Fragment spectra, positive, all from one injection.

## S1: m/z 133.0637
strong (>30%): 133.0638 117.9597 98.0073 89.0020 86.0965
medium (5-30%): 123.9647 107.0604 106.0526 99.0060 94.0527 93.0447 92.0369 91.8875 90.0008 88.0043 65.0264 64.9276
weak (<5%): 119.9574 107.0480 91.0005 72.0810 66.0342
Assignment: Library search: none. Formula: undetermined. Fragments with one fitting formula: 93.0447 C5H5N2+, 86.0965 C5H12N+. Possible markers: 86.0965 (leucine or isoleucine immonium). Observed at 7.1 min.

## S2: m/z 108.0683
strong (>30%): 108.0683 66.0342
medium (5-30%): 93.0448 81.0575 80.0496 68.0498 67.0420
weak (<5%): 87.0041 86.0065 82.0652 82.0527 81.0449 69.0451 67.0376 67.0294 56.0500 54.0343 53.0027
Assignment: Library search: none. Formula: undetermined. Precursor loses HCN to 81.0575. Fragments with one fitting formula: 93.0448 C5H5N2+, 80.0496 C5H6N+, 68.0498 C4H6N+, 67.0294 C3H3N2+, 66.0342 C4H4N+. Observed at 7.2 min.

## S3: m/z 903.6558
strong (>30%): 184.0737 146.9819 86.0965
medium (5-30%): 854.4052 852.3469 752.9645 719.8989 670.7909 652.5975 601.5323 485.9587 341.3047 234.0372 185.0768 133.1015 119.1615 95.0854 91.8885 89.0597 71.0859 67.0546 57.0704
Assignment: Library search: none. Formula: undetermined. Fragments with one fitting formula: 133.1015 C10H13+, 95.0854 C7H11+, 89.0597 C4H9O2+, 86.0965 C5H12N+, 71.0859 C5H11+, 67.0546 C5H7+, 57.0704 C4H9+. Observed at 7.2 min.

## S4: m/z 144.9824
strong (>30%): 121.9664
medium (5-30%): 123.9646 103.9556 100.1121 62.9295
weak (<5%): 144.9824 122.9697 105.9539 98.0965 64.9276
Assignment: Reads as inorganic or metal-containing ion. Observed at 7.2 min.

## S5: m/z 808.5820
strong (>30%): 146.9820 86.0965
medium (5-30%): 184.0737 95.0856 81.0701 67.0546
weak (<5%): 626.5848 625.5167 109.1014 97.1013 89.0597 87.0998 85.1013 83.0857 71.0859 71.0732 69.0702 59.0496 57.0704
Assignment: Best ion formula, uncertain: C44H84NNaO8P+. Observed at 7.2 min.
Peak formulas, by exact mass: m/z 146.9820 C2H5NaO4P+; m/z 95.0856 C7H11+; m/z 86.0965 C5H12N+; m/z 81.0701 C6H9+; m/z 67.0546 C5H7+; m/z 57.0704 C4H9+

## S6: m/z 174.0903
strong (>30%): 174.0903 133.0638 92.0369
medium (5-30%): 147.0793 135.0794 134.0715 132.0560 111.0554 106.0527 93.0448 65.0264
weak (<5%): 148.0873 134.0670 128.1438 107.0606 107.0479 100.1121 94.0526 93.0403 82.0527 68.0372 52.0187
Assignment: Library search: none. Formula: undetermined. Precursor loses HCN to 147.0793. Fragments with one fitting formula: 134.0715 C7H8N3+, 132.0560 C7H6N3+, 107.0606 C6H7N2+, 100.1121 C6H14N+. Observed at 7.2 min.

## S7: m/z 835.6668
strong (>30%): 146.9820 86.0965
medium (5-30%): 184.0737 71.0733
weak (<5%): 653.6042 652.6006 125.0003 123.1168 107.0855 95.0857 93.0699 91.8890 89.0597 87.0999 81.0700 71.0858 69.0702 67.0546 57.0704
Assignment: Best ion formula, uncertain: C47H93N2NaO6P+. Observed at 7.2 min.
Peak formulas, by exact mass: m/z 146.9820 C2H5NaO4P+; m/z 93.0699 C7H9+; m/z 86.0965 C5H12N+; m/z 81.0700 C6H9+; m/z 57.0704 C4H9+

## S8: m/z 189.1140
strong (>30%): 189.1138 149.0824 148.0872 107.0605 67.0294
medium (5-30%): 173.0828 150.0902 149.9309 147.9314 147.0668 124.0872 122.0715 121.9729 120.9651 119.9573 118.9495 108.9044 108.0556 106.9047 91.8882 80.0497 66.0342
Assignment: Best ion formula, uncertain: C10H13N4+. Observed at 7.2 min.
Peak formulas, by exact mass: m/z 189.1138 C10H13N4+ precursor; m/z 173.0828 C9H9N4+; m/z 150.0902 C7H10N4+•; m/z 149.0824 C7H9N4+; m/z 148.0872 C8H10N3+; m/z 147.0668 C7H7N4+; m/z 124.0872 C6H10N3+; m/z 122.0715 C6H8N3+; m/z 108.0556 C5H6N3+; m/z 107.0605 C6H7N2+; m/z 80.0497 C5H6N+; m/z 67.0294 C3H3N2+; m/z 66.0342 C4H4N+

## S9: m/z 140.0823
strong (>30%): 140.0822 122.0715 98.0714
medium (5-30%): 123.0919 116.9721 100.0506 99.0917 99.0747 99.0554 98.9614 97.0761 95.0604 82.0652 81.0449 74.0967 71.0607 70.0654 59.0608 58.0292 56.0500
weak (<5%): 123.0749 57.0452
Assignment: Ion C6H10N3O+, likely [M+H]+ of C6H9N3O; structure open. Observed at 7.3 min.
Peak formulas, by exact mass: m/z 140.0822 C6H10N3O+ precursor; m/z 122.0715 C6H8N3+; m/z 100.0506 C3H6N3O+; m/z 99.0554 C4H7N2O+; m/z 98.0714 C4H8N3+; m/z 97.0761 C5H9N2+; m/z 95.0604 C5H7N2+; m/z 82.0652 C5H8N+; m/z 81.0449 C4H5N2+; m/z 71.0607 C3H7N2+; m/z 70.0654 C4H8N+; m/z 59.0608 C2H7N2+; m/z 58.0292 C2H4NO+; m/z 57.0452 C2H5N2+; m/z 56.0500 C3H6N+

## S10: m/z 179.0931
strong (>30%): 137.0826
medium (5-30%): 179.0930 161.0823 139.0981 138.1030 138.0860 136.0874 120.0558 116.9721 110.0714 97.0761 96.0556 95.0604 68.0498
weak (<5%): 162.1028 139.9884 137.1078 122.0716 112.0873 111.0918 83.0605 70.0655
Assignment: Ion C8H11N4O+, likely [M+H]+ of C8H10N4O; structure open. Observed at 7.3 min.
Peak formulas, by exact mass: m/z 179.0930 C8H11N4O+ precursor; m/z 161.0823 C8H9N4+; m/z 137.0826 C6H9N4+; m/z 136.0874 C7H10N3+; m/z 120.0558 C6H6N3+; m/z 112.0873 C5H10N3+; m/z 111.0918 C6H11N2+; m/z 110.0714 C5H8N3+; m/z 97.0761 C5H9N2+; m/z 96.0556 C4H6N3+; m/z 95.0604 C5H7N2+; m/z 68.0498 C4H6N+

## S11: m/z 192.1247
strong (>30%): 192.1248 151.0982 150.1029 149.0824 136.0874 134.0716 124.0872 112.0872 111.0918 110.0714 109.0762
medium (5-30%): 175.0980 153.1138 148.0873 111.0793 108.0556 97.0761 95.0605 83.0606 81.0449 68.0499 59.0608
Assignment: Best ion formula, uncertain: C9H14N5+. Observed at 7.3 min.
Peak formulas, by exact mass: m/z 192.1248 C9H14N5+ precursor; m/z 175.0980 C9H11N4+; m/z 153.1138 C7H13N4+; m/z 151.0982 C7H11N4+; m/z 150.1029 C8H12N3+; m/z 149.0824 C7H9N4+; m/z 148.0873 C8H10N3+; m/z 136.0874 C7H10N3+; m/z 134.0716 C7H8N3+; m/z 124.0872 C6H10N3+; m/z 112.0872 C5H10N3+; m/z 111.0918 C6H11N2+; m/z 110.0714 C5H8N3+; m/z 109.0762 C6H9N2+; m/z 108.0556 C5H6N3+; m/z 97.0761 C5H9N2+; m/z 95.0605 C5H7N2+; m/z 83.0606 C4H7N2+; m/z 81.0449 C4H5N2+; m/z 68.0499 C4H6N+; m/z 59.0608 C2H7N2+

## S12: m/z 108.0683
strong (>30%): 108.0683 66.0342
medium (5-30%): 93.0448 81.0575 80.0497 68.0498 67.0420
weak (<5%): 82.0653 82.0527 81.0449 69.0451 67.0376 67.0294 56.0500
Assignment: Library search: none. Formula: undetermined. Precursor loses HCN to 81.0575. Fragments with one fitting formula: 93.0448 C5H5N2+, 80.0497 C5H6N+, 68.0498 C4H6N+, 67.0294 C3H3N2+, 66.0342 C4H4N+. Observed at 7.3 min.

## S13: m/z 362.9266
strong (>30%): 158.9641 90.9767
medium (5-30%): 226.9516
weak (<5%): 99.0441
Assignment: Probably not a sample metabolite as such: salt cluster ion, C5H5O10Na6+. Observed at 7.4 min.

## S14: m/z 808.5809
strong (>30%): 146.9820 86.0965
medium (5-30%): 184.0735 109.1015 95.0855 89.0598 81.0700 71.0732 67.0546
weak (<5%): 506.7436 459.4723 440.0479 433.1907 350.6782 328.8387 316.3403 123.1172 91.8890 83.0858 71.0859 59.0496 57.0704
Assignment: Best ion formula, uncertain: C44H84NNaO8P+. Observed at 7.4 min.
Peak formulas, by exact mass: m/z 146.9820 C2H5NaO4P+; m/z 109.1015 C8H13+; m/z 95.0855 C7H11+; m/z 86.0965 C5H12N+; m/z 81.0700 C6H9+; m/z 67.0546 C5H7+; m/z 57.0704 C4H9+

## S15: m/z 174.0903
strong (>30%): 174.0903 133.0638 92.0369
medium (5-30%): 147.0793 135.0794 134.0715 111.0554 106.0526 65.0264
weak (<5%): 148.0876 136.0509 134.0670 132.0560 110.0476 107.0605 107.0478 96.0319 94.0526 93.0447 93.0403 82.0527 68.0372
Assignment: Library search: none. Formula: undetermined. Precursor loses HCN to 147.0793. Fragments with one fitting formula: 134.0715 C7H8N3+, 132.0560 C7H6N3+. Observed at 7.4 min.

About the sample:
Organism: Homo sapiens
MS platform: Q Exactive
Study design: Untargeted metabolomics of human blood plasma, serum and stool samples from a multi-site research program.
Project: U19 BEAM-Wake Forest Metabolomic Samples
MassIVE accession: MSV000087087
